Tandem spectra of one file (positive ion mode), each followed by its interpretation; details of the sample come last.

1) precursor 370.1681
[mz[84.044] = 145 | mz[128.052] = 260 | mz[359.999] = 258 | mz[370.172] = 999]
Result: Likely formula C18H27NO5S ([M+H]+, ion C18H28NO5S+). This scan alone may not settle the call. RT 5.3 min.
Assigned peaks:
- 84.044: C4H6NO+
- 128.052: C6H10NS+

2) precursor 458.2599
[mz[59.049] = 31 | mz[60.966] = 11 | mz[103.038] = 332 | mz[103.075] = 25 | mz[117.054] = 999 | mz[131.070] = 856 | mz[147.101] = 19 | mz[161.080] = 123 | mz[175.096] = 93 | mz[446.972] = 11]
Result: Tentatively COC(=O)CCOCCOCCOCCOCCOCCOCCOCC(=O)OC or a related isomer (C19H36O11, [M+NH4]+). Class: Carboxylic acids and derivatives. RT 5.4 min.
Assigned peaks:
- 103.038: C4H7O3+
- 117.054: C5H9O3+
- 131.070: C6H11O3+
- 161.080: C7H13O4+
- 175.096: C8H15O4+
Structure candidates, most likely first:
- NOCCOCCOCCOCCOCCOCCOCCOCCOCCC(=O)O as [M+H]+ (11%)
- COC(=O)CCOCCOCCOCCOCCOCCOCCOCC(=O)OC as [M+NH4]+ (4%)
- something else (85%)

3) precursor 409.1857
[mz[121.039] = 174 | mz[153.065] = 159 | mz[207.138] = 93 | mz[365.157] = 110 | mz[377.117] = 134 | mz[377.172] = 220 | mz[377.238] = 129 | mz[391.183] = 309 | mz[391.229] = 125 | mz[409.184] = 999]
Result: Composition C21H29O8+; not identified further. This scan alone may not settle the call. RT 5.8 min.

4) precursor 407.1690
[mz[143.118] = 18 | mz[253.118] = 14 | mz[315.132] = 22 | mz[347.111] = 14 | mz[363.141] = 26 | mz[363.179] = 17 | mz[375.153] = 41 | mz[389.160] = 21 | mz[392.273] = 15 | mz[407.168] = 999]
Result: Tentative composition C21H27O8+. This scan alone may not settle the call. RT 6.0 min.

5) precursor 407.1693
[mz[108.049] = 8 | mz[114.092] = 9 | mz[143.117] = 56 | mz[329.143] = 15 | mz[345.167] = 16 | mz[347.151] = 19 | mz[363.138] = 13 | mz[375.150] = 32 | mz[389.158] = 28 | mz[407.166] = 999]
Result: Tentative composition C21H27O8+. This scan alone may not settle the call. RT 6.1 min.

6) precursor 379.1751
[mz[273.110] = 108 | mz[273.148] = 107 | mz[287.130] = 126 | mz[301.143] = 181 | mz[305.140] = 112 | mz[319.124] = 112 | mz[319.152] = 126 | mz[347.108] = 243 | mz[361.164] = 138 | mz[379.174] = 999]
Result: Likely formula C20H26O7 ([M+H]+, ion C20H27O7+). RT 6.2 min.

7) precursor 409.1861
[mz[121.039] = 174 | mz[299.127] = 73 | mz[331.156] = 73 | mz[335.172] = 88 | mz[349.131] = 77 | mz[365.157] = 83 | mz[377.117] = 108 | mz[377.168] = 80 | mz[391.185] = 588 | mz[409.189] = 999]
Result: No confident formula. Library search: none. RT 6.2 min.

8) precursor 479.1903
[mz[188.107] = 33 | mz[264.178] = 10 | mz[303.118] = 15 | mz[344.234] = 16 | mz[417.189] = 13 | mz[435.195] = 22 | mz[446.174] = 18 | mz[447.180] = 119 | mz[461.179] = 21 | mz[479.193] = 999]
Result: Neutral losses: H2O to 461.179. No confident formula. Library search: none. RT 6.4 min.

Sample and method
Source given for the study: environmental samples
Mass spectrometer: LTQ Orbitrap Elite
Study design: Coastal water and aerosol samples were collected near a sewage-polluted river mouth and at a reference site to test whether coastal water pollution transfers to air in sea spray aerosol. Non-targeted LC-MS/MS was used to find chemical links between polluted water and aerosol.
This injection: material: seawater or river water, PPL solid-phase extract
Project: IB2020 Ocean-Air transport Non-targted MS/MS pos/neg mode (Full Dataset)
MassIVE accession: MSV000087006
